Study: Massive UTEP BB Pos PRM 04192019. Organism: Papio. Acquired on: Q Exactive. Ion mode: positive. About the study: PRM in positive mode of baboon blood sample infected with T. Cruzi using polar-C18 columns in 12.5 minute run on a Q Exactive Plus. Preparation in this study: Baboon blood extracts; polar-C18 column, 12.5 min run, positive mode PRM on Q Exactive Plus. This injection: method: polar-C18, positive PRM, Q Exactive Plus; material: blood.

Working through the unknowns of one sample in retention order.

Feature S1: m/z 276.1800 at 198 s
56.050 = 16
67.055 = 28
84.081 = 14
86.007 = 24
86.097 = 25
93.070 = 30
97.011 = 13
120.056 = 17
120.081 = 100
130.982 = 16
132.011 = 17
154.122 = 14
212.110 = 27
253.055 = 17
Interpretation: Small ions: 93.070 C7H9+, 86.097 C5H12N+, 84.081 C5H10N+, 67.055 C5H7+, 56.050 C3H6N+. Often a marker: 86.097 (leucine or isoleucine immonium); isomers are possible. Candidate ion formulas, none certain: C13H26NO5+ (score 0.15, explains 54%); C17H26NS+ (score 0.13, explains 59%).

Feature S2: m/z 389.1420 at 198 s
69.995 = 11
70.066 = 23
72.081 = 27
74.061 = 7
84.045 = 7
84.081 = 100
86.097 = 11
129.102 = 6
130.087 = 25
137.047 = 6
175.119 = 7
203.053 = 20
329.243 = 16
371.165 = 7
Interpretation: Small ions: 86.097 C5H12N+, 84.081 C5H10N+, 84.045 C4H6NO+, 74.061 C3H8NO+, 72.081 C4H10N+, 70.066 C4H8N+. Often a marker: 84.081 (lysine or pipecolate immonium), 70.066 (proline immonium); isomers are possible.

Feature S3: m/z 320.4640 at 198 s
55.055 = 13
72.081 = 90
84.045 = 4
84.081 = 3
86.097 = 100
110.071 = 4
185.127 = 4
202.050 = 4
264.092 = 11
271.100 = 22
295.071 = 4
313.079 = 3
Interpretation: Small ions: 86.097 C5H12N+, 72.081 C4H10N+, 55.055 C4H7+. Often a marker: 86.097 (leucine or isoleucine immonium); isomers are possible.

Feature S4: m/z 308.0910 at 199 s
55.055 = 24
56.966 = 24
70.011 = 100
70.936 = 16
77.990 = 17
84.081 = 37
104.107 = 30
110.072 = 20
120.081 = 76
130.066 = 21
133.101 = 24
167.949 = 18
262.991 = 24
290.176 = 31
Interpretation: Tentative composition C17H11N5Na+. This scan alone may not settle the call.

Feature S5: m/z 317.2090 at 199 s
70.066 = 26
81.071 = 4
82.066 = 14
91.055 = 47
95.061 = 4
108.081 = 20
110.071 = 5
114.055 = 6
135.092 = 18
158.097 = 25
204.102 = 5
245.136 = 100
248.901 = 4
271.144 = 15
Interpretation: Small ions: 114.055 C5H8NO2+, 108.081 C7H10N+, 91.055 C7H7+, 82.066 C5H8N+, 70.066 C4H8N+. Often a marker: 91.055 (benzyl or tropylium), 70.066 (proline immonium); isomers are possible.

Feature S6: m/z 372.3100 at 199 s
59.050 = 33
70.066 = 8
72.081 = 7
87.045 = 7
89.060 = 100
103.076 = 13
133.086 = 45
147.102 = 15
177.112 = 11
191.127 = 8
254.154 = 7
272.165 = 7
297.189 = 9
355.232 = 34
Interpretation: Tentative composition C21H42NO4+.
Annotated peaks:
- 59.050: C3H7O+
- 70.066: C4H8N+
- 72.081: C4H10N+
- 87.045: C4H7O2+
- 103.076: C5H11O2+
- 147.102: C7H15O3+
- 191.127: C9H19O4+ (loss of C12H23N)

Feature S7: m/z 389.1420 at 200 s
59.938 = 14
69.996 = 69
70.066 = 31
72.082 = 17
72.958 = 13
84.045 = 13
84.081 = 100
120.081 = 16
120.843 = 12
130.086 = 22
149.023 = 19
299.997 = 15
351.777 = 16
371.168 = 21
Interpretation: Small ions: 120.081 C8H10N+, 84.081 C5H10N+, 84.045 C4H6NO+, 72.082 C4H10N+, 70.066 C4H8N+. Often a marker: 120.081 (phenylalanine immonium), 84.081 (lysine or pipecolate immonium), 70.066 (proline immonium); isomers are possible.

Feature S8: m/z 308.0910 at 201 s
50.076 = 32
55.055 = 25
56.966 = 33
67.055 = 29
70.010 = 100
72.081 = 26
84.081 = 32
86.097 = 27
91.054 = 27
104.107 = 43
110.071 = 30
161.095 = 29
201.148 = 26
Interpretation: Tentative composition C17H11N5Na+. This scan alone may not settle the call.

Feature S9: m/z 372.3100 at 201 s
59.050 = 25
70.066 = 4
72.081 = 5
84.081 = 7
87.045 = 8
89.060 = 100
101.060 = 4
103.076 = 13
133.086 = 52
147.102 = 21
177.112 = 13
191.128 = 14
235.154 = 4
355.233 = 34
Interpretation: Tentative composition C21H42NO4+.
Annotated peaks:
- 59.050: C3H7O+
- 70.066: C4H8N+
- 72.081: C4H10N+
- 84.081: C5H10N+
- 87.045: C4H7O2+
- 103.076: C5H11O2+
- 147.102: C7H15O3+
- 191.128: C9H19O4+ (loss of C12H23N)

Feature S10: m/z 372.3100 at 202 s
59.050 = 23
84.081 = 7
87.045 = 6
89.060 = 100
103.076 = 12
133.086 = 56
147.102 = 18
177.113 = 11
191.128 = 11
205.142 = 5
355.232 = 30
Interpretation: Tentative composition C21H42NO4+.
Annotated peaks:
- 59.050: C3H7O+
- 84.081: C5H10N+
- 87.045: C4H7O2+
- 103.076: C5H11O2+
- 147.102: C7H15O3+
- 191.128: C9H19O4+ (loss of C12H23N)
- 205.142: C10H21O4+ (loss of C11H21N)

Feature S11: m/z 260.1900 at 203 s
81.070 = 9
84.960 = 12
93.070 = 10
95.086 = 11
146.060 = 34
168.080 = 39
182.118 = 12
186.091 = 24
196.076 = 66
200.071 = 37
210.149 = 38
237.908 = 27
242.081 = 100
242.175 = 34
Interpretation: Small ions: 95.086 C7H11+, 81.070 C6H9+.

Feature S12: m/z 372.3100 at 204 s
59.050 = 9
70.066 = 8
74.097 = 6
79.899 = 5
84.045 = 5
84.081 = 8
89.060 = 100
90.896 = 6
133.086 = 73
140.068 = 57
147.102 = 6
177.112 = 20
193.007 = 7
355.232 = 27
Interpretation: Tentative composition C21H42NO4+.
Annotated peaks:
- 59.050: C3H7O+
- 70.066: C4H8N+
- 74.097: C4H12N+
- 84.045: C4H6NO+
- 84.081: C5H10N+
- 147.102: C7H15O3+

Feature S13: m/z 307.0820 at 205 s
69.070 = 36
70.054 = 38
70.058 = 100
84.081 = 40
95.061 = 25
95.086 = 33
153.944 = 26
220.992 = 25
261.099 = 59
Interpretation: Small ions: 95.086 C7H11+, 95.061 C5H7N2+, 84.081 C5H10N+, 69.070 C5H9+. Often a marker: 84.081 (lysine or pipecolate immonium); isomers are possible.

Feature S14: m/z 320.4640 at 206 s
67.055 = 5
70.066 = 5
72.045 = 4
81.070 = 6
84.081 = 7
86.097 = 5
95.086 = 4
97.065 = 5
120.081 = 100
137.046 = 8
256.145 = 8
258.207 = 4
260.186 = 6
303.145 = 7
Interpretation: Small ions: 120.081 C8H10N+, 86.097 C5H12N+, 84.081 C5H10N+, 81.070 C6H9+, 70.066 C4H8N+. Often a marker: 120.081 (phenylalanine immonium); isomers are possible.

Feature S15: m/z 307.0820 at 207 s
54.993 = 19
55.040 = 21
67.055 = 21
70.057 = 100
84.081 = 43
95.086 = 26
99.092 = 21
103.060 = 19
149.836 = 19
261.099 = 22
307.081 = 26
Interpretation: Small ions: 99.092 C5H11N2+, 95.086 C7H11+, 84.081 C5H10N+, 67.055 C5H7+. Often a marker: 84.081 (lysine or pipecolate immonium); isomers are possible.

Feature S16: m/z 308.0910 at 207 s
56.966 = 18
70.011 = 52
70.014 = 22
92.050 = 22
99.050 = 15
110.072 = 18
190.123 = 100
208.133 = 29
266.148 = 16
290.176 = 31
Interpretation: Tentative composition C17H11N5Na+. This scan alone may not settle the call.

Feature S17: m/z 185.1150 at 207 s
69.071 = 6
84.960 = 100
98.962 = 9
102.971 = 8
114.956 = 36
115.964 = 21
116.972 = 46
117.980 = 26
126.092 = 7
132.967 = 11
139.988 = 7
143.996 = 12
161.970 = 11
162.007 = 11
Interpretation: Likely inorganic or metal-containing ion. This scan alone may not settle the call.

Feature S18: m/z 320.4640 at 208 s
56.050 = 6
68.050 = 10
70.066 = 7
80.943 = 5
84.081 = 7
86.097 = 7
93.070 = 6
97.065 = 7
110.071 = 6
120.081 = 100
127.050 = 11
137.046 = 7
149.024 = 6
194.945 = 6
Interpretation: Small ions: 120.081 C8H10N+, 93.070 C7H9+, 86.097 C5H12N+, 84.081 C5H10N+, 70.066 C4H8N+, 68.050 C4H6N+, 56.050 C3H6N+. Often a marker: 120.081 (phenylalanine immonium); isomers are possible.

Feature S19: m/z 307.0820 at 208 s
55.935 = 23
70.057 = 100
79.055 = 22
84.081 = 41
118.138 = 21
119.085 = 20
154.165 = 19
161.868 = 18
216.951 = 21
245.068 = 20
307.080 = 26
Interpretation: Small ions: 84.081 C5H10N+, 79.055 C6H7+. Often a marker: 84.081 (lysine or pipecolate immonium); isomers are possible.

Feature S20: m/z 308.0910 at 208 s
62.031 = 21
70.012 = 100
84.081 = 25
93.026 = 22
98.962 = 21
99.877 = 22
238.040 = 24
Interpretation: Tentative composition C17H11N5Na+. This scan alone may not settle the call.

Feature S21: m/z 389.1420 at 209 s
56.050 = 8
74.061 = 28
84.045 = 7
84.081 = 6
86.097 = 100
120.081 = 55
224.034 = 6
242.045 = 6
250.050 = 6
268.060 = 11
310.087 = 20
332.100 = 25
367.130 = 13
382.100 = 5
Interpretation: Small ions: 120.081 C8H10N+, 86.097 C5H12N+, 84.081 C5H10N+, 84.045 C4H6NO+, 74.061 C3H8NO+, 56.050 C3H6N+. Often a marker: 120.081 (phenylalanine immonium), 86.097 (leucine or isoleucine immonium); isomers are possible.

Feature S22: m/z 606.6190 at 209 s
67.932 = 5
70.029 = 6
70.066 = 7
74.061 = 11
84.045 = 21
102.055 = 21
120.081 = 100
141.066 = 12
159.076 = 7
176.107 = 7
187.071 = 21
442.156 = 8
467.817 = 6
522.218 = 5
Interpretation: Candidate ion formulas, none certain: C40H80NO2+ (score 0.55, explains 60%). Under C40H80NO2+: assigned ions: 120.081 C8H10N+, 102.055 C4H8NO2+, 84.045 C4H6NO+, 74.061 C3H8NO+, 70.066 C4H8N+, 70.029 C3H4NO+.

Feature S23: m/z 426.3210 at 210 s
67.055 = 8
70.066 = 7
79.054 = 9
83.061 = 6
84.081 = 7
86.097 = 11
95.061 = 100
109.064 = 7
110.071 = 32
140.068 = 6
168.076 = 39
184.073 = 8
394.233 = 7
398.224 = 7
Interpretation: Small ions: 95.061 C5H7N2+, 86.097 C5H12N+, 84.081 C5H10N+, 83.061 C4H7N2+, 79.054 C6H7+, 70.066 C4H8N+, 67.055 C5H7+.

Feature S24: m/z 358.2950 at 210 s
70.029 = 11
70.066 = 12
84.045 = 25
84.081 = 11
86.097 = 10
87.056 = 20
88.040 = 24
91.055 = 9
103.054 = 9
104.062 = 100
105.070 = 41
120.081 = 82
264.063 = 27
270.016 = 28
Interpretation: Tentative composition C20H40NO4+. This scan alone may not settle the call.
Annotated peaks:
- 70.029: C3H4NO+
- 70.066: C4H8N+
- 84.045: C4H6NO+
- 84.081: C5H10N+
- 86.097: C5H12N+
- 88.040: C3H6NO2+
- 91.055: C7H7+
- 103.054: C8H7+
- 105.070: C8H9+
- 120.081: C8H10N+

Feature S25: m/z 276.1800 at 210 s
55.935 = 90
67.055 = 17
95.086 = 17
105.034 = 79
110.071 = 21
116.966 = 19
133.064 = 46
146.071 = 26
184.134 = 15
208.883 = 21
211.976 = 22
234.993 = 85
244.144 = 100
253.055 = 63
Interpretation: Small ions: 95.086 C7H11+, 67.055 C5H7+.

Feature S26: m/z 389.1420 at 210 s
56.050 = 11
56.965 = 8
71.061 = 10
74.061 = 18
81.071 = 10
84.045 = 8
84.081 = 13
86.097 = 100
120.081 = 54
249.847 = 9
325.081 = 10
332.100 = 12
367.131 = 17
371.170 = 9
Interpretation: Small ions: 120.081 C8H10N+, 86.097 C5H12N+, 84.081 C5H10N+, 84.045 C4H6NO+, 81.071 C6H9+, 74.061 C3H8NO+, 71.061 C3H7N2+, 56.050 C3H6N+. Often a marker: 120.081 (phenylalanine immonium), 86.097 (leucine or isoleucine immonium); isomers are possible.

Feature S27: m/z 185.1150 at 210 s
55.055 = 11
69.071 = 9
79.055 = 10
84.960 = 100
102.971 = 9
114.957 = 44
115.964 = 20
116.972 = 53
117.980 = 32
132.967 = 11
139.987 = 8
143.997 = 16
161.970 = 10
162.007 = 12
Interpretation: Likely inorganic or metal-containing ion. This scan alone may not settle the call.

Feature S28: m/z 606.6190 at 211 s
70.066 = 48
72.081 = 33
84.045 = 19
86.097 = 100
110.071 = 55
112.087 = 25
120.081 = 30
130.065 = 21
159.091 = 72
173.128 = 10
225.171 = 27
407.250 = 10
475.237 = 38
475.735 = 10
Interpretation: Small ions: 130.065 C9H8N+, 120.081 C8H10N+, 86.097 C5H12N+, 84.045 C4H6NO+, 72.081 C4H10N+, 70.066 C4H8N+. Often a marker: 130.065 (indole methylene), 120.081 (phenylalanine immonium), 86.097 (leucine or isoleucine immonium); isomers are possible.

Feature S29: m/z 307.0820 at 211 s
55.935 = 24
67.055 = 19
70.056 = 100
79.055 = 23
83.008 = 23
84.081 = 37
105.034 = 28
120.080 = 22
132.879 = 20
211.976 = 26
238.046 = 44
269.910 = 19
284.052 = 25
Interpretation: Small ions: 84.081 C5H10N+, 79.055 C6H7+, 67.055 C5H7+. Often a marker: 84.081 (lysine or pipecolate immonium); isomers are possible.
